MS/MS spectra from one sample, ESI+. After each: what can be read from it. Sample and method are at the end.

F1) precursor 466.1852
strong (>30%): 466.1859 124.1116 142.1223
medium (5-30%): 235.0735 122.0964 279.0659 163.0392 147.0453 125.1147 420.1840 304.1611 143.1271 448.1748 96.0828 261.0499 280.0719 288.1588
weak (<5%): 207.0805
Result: Ranked ion formulas (unconfirmed): C18H32N3O9S+ (75% of fragment height). Low-mass fragments fit 124.1116 C8H14N+, 122.0964 C8H12N+. Retention 176 s.

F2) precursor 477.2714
strong (>30%): 215.1387 [C10H19N2O3+] 136.0764 [C8H10NO+] 235.1434 [C13H19N2O2+]
medium (5-30%): 216.1425 70.0663 169.1344 256.1078 [C14H14N3O2+] 435.0683 296.0631 197.1268 340.0914 371.0862 191.0175 195.0768 [C9H11N2O3+]
weak (<5%): 328.0816 279.1180 325.0966
Result: Tentative composition C24H37N4O6+. Confidence 0.82. Retention 203 s.
Possible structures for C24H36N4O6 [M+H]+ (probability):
  CC(C)C(NC(=O)C1CCCN1C(=O)C(NC(=O)C(N)Cc1ccc(O)cc1)C(C)C)C(=O)O (in silico), p=9%
  CC(C)C(N)C(=O)NC(Cc1ccc(O)cc1)C(=O)N1CCCC1C(=O)NC(C(=O)O)C(C)C (in silico), p=4%
  CCCC(NC(=O)C1CCCN1C(=O)C(Cc1ccc(O)cc1)NC(=O)C(N)C(C)C)C(=O)O (in silico), p=3%
  not listed, p=84%

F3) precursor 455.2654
strong (>30%): 330.1817 [C18H24N3O3+] 288.1696 [C16H22N3O2+] 275.1415
medium (5-30%): 331.1835 153.0180 [C7H5O4+] 293.1458 271.1444 [C16H19N2O2+] 123.0419 178.0866 [C10H12NO2+] 165.1009 163.0892 270.1581 [C13H22N2O4+•] 312.0606 435.1003 275.1089 311.0610 294.1563 272.1513
Result: Tentative composition C25H35N4O4+. A better scan would help confirm this. Confidence 0.88. Retention 239 s.

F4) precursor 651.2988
strong (>30%): 482.2269 [C26H32N3O6+] 287.1386 [C16H19N2O3+] 327.1342 [C18H19N2O4+] 483.2319 341.1504 [C19H21N2O4+]
medium (5-30%): 289.1545 [C16H21N2O3+] 466.1988 367.1293 [C20H19N2O5+] 434.2065 [C25H28N3O4+] 148.0767 508.2081 [C27H30N3O7+] 575.2838 342.1537 435.2103 288.1400 140.0710 [C7H10NO2+] 617.3302 313.1175 [C17H17N2O4+]
Result: Likely formula C34H42N4O9 ([M+H]+, ion C34H43N4O9+). Confidence 0.77. Retention 249 s.

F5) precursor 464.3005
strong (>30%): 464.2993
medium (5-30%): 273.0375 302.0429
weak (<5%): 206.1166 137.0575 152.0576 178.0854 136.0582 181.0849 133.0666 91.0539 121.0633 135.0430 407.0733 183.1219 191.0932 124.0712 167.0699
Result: Low-mass fragments fit 91.0539 C7H7+. Retention 255 s.

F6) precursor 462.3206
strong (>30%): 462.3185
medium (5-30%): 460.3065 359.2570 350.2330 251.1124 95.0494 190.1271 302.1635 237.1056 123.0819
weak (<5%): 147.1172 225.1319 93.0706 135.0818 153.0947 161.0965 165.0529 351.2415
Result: Tentative composition C27H44NO5+. A better scan would help confirm this. Retention 290 s.

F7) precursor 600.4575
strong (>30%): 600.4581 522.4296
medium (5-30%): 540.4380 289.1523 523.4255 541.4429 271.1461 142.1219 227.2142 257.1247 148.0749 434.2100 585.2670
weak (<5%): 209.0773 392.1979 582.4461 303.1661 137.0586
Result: Ranked ion formulas (unconfirmed): C32H62N3O7+ (64% of fragment height). Neutral losses: H2O to 582.4461, C2H4O2 to 540.4380. Retention 291 s.

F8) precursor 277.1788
strong (>30%): 137.0588 [C8H9O2+]
medium (5-30%): 109.0666 81.0733 249.1352 111.0434 [C6H7O2+] 138.0632 121.1020 [C9H13+] 95.0836
weak (<5%): 105.0647 123.0783 133.1022 151.0710 185.0510 157.0980 147.1142 225.0446 119.0885 110.0708
Result: Tentative composition C17H25O3+. Another ion of the same compound would help confirm this. Confidence 0.69. Retention 353 s.

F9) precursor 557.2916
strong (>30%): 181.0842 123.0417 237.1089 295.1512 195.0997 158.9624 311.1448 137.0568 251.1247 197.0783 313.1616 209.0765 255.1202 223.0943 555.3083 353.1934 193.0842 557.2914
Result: Ranked ion formulas (unconfirmed): C26H46NaO11+ (82% of fragment height). Retention 725 s.

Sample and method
Sample origin: Ceratotherium simum simum
MS platform: maXis
Study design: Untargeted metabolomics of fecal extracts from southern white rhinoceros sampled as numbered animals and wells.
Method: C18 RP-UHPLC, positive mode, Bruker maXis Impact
Extract: methanol
Material: feces
Title: SD Zoo - TheWilds - Maxis
